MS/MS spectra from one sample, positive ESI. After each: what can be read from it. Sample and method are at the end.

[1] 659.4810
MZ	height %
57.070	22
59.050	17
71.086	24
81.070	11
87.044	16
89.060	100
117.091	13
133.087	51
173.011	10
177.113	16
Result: Low-mass fragments fit 133.087 C6H13O3+, 117.091 C6H13O2+, 89.060 C4H9O2+, 87.044 C4H7O2+, 81.070 C6H9+, 71.086 C5H11+, 59.050 C3H7O+, 57.070 C4H9+. Commonly read as 133.087 (polyethylene glycol unit), 89.060 (polyethylene glycol unit), though other structures fit. Observed at 6.2 min.

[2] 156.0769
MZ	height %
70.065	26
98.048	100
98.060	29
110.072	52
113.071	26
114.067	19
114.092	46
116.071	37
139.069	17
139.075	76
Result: C6H10N3O2+; most likely C6H9N3O2 as [M+H]+. No structure assigned. Observed at 5.9 min.
Assigned peaks: 139.075 = C6H9N3O+•; 116.071 = C5H10NO2+; 114.067 = C4H8N3O+; 113.071 = C5H9N2O+; 110.072 = C5H8N3+; 98.060 = C5H8NO+; 70.065 = C4H8N+

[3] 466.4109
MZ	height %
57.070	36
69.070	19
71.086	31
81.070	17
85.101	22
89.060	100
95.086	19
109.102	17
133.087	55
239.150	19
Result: Tentatively CCCCCCCCCCCCCCCOCCOCCOCCOCCOCCO or a related isomer (C25H52O6, [M+NH4]+). Observed at 5.8 min.
Assigned peaks: 239.150 = C10H23O6+; 109.102 = C8H13+; 95.086 = C7H11+; 85.101 = C6H13+; 81.070 = C6H9+; 71.086 = C5H11+; 69.070 = C5H9+; 57.070 = C4H9+
Candidates for C25H52O6 [M+NH4]+, with the chance of each: CCCCCCCCCCCCCCCOCCOCCOCCOCCOCCO: 0.51; something else: 0.49

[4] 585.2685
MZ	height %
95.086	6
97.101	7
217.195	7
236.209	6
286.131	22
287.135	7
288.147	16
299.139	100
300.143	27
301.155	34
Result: Low-mass fragments fit 97.101 C7H13+, 95.086 C7H11+. Observed at 6.0 min.

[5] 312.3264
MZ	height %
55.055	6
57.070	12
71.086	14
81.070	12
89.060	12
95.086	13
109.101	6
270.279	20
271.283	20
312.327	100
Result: Tentative composition C20H42NO+. This scan alone may not settle the call. Observed at 6.0 min.

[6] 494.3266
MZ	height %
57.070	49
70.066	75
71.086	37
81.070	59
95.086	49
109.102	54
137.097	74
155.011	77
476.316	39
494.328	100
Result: Losses from the precursor: H2O to 476.316. Low-mass fragments fit 137.097 C9H13O+, 109.102 C8H13+, 95.086 C7H11+, 81.070 C6H9+, 71.086 C5H11+, 70.066 C4H8N+, 57.070 C4H9+. Commonly read as 70.066 (proline immonium), though other structures fit. Observed at 5.9 min.

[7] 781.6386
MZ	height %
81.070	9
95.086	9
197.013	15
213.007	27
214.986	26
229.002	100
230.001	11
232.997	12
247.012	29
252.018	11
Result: Low-mass fragments fit 95.086 C7H11+, 81.070 C6H9+. Observed at 6.2 min.

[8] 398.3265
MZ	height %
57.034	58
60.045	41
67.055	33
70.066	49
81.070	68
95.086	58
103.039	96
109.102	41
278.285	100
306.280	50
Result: Tentative composition C23H44NO4+. Observed at 5.8 min.
Assigned peaks: 306.280 = C20H36NO+; 278.285 = C19H36N+; 109.102 = C8H13+; 103.039 = C4H7O3+; 95.086 = C7H11+; 81.070 = C6H9+; 70.066 = C4H8N+; 67.055 = C5H7+; 60.045 = C2H6NO+; 57.034 = C3H5O+

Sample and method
Sample origin: Mus musculus
Instrument: Q Exactive
Preparation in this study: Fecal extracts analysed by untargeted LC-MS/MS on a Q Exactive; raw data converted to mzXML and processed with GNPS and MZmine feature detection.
Sample metadata: material: feces
Title: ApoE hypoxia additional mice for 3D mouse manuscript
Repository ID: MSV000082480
